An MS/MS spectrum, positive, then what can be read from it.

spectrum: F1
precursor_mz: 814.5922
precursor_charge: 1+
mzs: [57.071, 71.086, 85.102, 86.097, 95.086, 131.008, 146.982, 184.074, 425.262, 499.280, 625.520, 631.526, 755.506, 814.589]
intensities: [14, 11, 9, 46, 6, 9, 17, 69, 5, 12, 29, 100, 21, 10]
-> By mass alone: 95.086 C7H11+, 86.097 C5H12N+, 85.102 C6H13+, 71.086 C5H11+, 57.071 C4H9+. Retention time: 10.2 min.

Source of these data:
Organism or sample type: Danio rerio
Mass spectrometer: Thermo Q Exactive HF-X Orbitrap
Time: 4 weeks
Genotype: tango2 mutant
Method: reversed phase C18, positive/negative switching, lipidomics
Material: muscle
Sample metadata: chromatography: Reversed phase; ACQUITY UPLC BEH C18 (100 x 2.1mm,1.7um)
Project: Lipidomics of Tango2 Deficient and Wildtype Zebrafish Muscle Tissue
